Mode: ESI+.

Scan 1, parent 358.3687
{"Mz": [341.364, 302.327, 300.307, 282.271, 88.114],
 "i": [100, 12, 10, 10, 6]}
Composition C22H48NO2+; not identified further. Elutes at 1641 s.

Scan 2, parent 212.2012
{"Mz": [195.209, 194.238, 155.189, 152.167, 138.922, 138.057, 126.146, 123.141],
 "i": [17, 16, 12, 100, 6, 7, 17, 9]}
Ion formula probably C13H26NO+. Much of the strong signal is not assigned to this ion. Elutes at 1646 s.

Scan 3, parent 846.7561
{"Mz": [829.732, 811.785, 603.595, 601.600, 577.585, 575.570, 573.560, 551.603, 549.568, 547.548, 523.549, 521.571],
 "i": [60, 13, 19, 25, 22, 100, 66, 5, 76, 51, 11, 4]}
Ion formula probably C53H100NO6+. Elutes at 1647 s.

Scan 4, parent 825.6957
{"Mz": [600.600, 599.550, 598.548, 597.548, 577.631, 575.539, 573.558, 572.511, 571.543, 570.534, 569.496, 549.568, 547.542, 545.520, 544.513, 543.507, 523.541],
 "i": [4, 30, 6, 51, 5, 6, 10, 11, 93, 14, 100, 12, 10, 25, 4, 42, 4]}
Composition C51H94NaO6+; not identified further. A better scan would help confirm this. Elutes at 1648 s.

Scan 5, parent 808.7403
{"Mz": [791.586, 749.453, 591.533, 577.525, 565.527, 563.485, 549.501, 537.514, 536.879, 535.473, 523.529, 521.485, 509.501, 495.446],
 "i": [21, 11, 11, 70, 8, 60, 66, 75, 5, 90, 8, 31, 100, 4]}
Composition C50H98NO6+; not identified further. Elutes at 1648 s.

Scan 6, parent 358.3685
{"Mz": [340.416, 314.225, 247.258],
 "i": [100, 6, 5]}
Composition C22H48NO2+; not identified further. Much of the strong signal is not assigned to this ion. Elutes at 1649 s.

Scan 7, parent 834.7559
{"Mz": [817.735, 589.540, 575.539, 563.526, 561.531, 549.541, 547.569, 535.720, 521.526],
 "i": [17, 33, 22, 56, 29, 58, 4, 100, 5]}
Ion formula probably C52H100NO6+. Elutes at 1652 s.

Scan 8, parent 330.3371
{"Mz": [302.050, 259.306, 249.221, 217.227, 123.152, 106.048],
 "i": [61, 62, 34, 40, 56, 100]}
Ion C20H44NO2+, likely [M+NH4]+ of C20H40O2; structure open. Much of the strong signal is not assigned to this ion. Elutes at 1656 s.

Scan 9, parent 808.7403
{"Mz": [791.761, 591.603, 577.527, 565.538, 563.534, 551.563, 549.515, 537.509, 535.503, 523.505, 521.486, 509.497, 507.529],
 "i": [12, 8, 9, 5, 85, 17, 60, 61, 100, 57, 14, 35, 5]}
Composition C50H98NO6+; not identified further. A better scan would help confirm this. Elutes at 1656 s.

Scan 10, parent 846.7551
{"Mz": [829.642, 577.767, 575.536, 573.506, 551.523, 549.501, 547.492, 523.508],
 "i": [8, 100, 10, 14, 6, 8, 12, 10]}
Ion formula probably C53H100NO6+. Much of the strong signal is not assigned to this ion. Elutes at 1658 s.

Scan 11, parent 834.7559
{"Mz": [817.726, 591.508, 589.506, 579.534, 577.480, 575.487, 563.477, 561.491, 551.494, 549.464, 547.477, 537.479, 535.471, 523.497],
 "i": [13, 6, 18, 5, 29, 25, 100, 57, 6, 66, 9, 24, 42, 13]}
Composition C52H100NO6+; not identified further. Elutes at 1660 s.

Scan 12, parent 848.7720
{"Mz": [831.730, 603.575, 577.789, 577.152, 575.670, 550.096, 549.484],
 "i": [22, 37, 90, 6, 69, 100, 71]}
Ion formula probably C53H102NO6+. Elutes at 1665 s.

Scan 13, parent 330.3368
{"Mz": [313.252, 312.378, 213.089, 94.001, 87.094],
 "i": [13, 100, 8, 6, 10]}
Ion formula probably C20H44NO2+. Much of the strong signal is not assigned to this ion. Elutes at 1666 s.

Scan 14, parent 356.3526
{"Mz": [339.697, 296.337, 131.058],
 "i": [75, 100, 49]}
Ion formula probably C22H46NO2+. Much of the strong signal is not assigned to this ion. Elutes at 1668 s.

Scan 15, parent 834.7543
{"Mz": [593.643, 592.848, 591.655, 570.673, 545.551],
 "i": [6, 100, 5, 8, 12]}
Ion formula probably C52H100NO6+. A better scan would help confirm this. Much of the strong signal is not assigned to this ion. Elutes at 1669 s.

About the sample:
Organism: Homo sapiens
MS platform: LTQ Orbitrap Velos
Study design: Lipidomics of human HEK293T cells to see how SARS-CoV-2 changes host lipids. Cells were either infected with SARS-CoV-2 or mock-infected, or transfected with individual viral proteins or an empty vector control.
Material: cells
Time: 48 h
Strain: HEK293T
Treatment: viral protein orf7b plasmid
Project: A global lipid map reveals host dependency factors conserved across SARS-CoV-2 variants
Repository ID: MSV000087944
